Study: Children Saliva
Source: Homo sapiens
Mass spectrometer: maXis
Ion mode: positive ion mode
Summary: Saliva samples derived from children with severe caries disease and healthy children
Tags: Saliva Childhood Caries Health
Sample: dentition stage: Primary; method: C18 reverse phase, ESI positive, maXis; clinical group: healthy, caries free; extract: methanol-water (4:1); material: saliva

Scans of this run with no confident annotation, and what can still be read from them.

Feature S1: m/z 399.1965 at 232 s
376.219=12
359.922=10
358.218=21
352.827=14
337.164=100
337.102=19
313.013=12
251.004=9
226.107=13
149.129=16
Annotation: Composition C14H28N6NaO6+; not identified further. Another ion of the same compound would help confirm this.

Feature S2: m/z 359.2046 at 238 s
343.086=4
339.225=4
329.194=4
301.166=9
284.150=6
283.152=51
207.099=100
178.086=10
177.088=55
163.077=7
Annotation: Composition C14H27N6O5+; not identified further. Likely class: Organonitrogen compounds.
Candidates for C14H28N6O6 [M+H-H2O]+, with the chance of each: 0.30 COCN(CO)c1nc(N(COC)COC)nc(N(COC)COC)n1 | 0.70 not listed

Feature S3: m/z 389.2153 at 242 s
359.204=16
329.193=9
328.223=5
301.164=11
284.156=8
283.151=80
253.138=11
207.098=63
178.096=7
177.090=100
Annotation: C15H29N6O6+; most likely C15H28N6O6 as [M+H]+. No structure assigned.
Candidates for C15H28N6O6 [M+H]+, with the chance of each: 0.09 COCN(COC)c1nc(N(COC)COC)nc(N2COC(C)OC2)n1 | 0.06 COCN(CC=O)c1nc(N(COC)COC)nc(N(COC)COC)n1 | 0.85 not listed

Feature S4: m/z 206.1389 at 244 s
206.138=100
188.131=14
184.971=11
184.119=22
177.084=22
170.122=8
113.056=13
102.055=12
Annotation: Ion formula probably C9H20NO4+.

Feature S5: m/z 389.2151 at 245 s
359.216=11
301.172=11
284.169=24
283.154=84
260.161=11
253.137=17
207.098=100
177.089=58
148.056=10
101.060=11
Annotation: C15H29N6O6+; most likely C15H28N6O6 as [M+H]+. No structure assigned.
Candidates for C15H28N6O6 [M+H]+, with the chance of each: 0.09 COCN(COC)c1nc(N(COC)COC)nc(N2COC(C)OC2)n1 | 0.06 COCN(CC=O)c1nc(N(COC)COC)nc(N(COC)COC)n1 | 0.85 not listed

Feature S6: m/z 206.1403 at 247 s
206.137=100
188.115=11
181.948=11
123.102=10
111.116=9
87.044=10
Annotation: Ion formula probably C9H20NO4+. This scan alone may not settle the call.

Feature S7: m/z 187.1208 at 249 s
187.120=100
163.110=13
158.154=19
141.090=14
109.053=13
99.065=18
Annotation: Composition C10H16N2Na+; not identified further. Another ion of the same compound would help confirm this.

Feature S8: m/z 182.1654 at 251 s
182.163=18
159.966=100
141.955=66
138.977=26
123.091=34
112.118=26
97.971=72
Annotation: Composition C10H20N3+; not identified further. Another ion of the same compound would help confirm this. Some main peaks are unassigned, so the spectrum may be mixed.

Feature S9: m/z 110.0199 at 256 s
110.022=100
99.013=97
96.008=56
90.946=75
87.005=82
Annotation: Probably not a sample metabolite as such: magnesium adduct ion, MgC2H7O2Na+. This scan alone may not settle the call.

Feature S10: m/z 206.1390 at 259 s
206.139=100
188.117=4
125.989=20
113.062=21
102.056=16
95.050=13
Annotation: Ion formula probably C9H20NO4+.

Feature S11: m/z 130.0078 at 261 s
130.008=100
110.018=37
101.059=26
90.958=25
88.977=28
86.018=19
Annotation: Ion formula probably C3H4N3OS+. This scan alone may not settle the call.

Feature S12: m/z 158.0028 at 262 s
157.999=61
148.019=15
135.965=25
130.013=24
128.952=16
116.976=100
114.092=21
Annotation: Reads as inorganic or metal-containing ion. This scan alone may not settle the call.

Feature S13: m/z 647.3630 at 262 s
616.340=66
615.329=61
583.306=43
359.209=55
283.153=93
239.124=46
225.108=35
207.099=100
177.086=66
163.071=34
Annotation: C24H47N12O9+; most likely C24H46N12O9 as [M+H]+. No structure assigned. This scan alone may not settle the call.
Candidates for C24H46N12O9 [M+H]+, with the chance of each: 0.45 COCN(COC)c1nc(NCOCNc2nc(N(COC)COC)nc(N(COC)COC)n2)nc(N(COC)COC)n1 | 0.55 not listed

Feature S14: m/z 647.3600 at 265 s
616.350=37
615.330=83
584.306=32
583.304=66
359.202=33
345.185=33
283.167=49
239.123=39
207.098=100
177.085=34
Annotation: Ion formula probably C40H47N4O4+.
Candidates for C40H46N4O4 [M+H]+, with the chance of each: 0.19 CCC12C=CCN3CCC4(c5ccccc5NC45OC4(CC)CC67CC(C(=O)OC)=C8Nc9ccccc9C8(CCN6C4C5C1)C7O)C32 | 0.81 not listed

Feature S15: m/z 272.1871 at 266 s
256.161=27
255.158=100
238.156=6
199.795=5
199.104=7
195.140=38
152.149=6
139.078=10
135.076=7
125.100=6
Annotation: Ion formula probably C14H26NO4+. This scan alone may not settle the call.

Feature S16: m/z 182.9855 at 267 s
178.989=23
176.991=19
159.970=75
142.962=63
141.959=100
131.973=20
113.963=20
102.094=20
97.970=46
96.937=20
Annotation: Reads as inorganic or metal-containing ion.

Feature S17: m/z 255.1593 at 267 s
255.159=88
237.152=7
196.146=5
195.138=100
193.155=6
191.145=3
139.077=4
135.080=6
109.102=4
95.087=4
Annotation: C14H23O4+; most likely C14H22O4 as [M+H]+. No structure assigned. This scan alone may not settle the call.

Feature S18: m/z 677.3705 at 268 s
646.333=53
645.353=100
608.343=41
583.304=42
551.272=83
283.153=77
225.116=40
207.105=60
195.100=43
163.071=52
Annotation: Fragment formulas: 583.304 C38H39N4O2+, 551.272 C38H35N2O2+, 163.071 C5H11N2O4+. Ion formula probably C41H49N4O5+.

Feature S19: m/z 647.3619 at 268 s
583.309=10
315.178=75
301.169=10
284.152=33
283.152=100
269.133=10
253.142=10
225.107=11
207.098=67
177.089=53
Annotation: [M+H]+ of C24H46N12O9; best candidate, uncertain: COCN(COC)c1nc(NCOCNc2nc(N(COC)COC)nc(N(COC)COC)n2)nc(N(COC)COC)n1.
Candidates for C24H46N12O9 [M+H]+, with the chance of each: 0.54 COCN(COC)c1nc(NCOCNc2nc(N(COC)COC)nc(N(COC)COC)n2)nc(N(COC)COC)n1 | 0.46 not listed

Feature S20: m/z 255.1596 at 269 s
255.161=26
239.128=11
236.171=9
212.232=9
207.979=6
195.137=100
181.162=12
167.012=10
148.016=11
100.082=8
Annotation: C14H23O4+; most likely C14H22O4 as [M+H]+. No structure assigned. This scan alone may not settle the call.

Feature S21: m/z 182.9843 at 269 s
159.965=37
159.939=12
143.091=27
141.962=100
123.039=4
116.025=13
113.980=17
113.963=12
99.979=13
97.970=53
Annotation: Reads as inorganic or metal-containing ion. This scan alone may not settle the call.

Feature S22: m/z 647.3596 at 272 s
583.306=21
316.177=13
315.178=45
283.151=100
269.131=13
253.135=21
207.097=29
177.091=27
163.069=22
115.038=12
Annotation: [M+H]+ of C24H46N12O9; best candidate, uncertain: COCN(COC)c1nc(NCOCNc2nc(N(COC)COC)nc(N(COC)COC)n2)nc(N(COC)COC)n1. This scan alone may not settle the call.
Candidates for C24H46N12O9 [M+H]+, with the chance of each: 0.51 COCN(COC)c1nc(NCOCNc2nc(N(COC)COC)nc(N(COC)COC)n2)nc(N(COC)COC)n1 | 0.49 not listed

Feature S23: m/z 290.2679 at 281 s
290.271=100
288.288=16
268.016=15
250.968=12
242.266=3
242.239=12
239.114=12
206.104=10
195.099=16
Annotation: Ion formula probably C16H36NO3+. This scan alone may not settle the call.

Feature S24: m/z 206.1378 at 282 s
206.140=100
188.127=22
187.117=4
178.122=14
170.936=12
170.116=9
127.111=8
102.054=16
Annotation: [M+H]+ of C9H19NO4; probably Dexpanthenol, CC(C)(CO)C(O)C(=O)NCCCO or a near isomer. This scan alone may not settle the call.
Candidates for C9H19NO4 [M+H]+, with the chance of each: 0.20 Dexpanthenol, CC(C)(CO)C(O)C(=O)NCCCO | 0.80 not listed

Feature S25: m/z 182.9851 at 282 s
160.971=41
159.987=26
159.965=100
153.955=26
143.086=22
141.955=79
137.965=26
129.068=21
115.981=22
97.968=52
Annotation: Reads as inorganic or metal-containing ion. This scan alone may not settle the call.

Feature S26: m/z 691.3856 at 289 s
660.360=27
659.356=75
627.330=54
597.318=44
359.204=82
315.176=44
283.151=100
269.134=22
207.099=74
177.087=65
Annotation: C42H51N4O5+; most likely C42H50N4O5 as [M+H]+. No structure assigned. This scan alone may not settle the call.
Candidates for C42H50N4O5 [M+H]+, with the chance of each: 0.21 CCC12CC3CC4(CN5CCC67C(=C(C(=O)OC)CC8(CCOC48)C56)Nc4ccccc47)CN4c5ccccc5C5(CCN(CC(O)C1O)C25)C34 | 0.79 not listed

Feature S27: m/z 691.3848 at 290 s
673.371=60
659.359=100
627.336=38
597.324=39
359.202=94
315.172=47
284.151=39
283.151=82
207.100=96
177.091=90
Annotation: C42H51N4O5+; most likely C42H50N4O5 as [M+H]+. No structure assigned. This scan alone may not settle the call.
Candidates for C42H50N4O5 [M+H]+, with the chance of each: 0.21 CCC12CC3CC4(CN5CCC67C(=C(C(=O)OC)CC8(CCOC48)C56)Nc4ccccc47)CN4c5ccccc5C5(CCN(CC(O)C1O)C25)C34 | 0.79 not listed

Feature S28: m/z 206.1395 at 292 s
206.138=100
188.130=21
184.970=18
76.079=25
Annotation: Ion formula probably C9H20NO4+.

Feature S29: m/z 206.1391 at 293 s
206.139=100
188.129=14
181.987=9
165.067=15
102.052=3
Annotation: C9H20NO4+; most likely C9H19NO4 as [M+H]+. No structure assigned.

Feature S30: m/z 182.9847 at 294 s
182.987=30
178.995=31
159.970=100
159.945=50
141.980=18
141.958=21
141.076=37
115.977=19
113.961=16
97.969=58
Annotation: Reads as inorganic or metal-containing ion. This scan alone may not settle the call.

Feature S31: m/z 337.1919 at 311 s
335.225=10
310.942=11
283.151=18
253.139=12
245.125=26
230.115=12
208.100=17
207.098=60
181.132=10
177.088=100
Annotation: Ion formula probably C21H25N2O2+. Some main peaks are unassigned, so the spectrum may be mixed.

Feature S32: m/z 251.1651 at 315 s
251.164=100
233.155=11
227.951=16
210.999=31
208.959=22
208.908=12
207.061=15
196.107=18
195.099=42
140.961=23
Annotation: Ion formula probably C15H23O3+. Some main peaks are unassigned, so the spectrum may be mixed.

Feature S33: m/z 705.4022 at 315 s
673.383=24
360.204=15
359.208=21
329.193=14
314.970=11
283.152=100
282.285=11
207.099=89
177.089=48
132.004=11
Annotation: Ion formula probably C43H53N4O5+.

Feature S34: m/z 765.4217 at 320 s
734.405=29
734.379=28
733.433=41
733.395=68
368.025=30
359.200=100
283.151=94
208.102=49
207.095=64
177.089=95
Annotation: Precursor loses CH5N to 734.379, CH4O to 733.395.
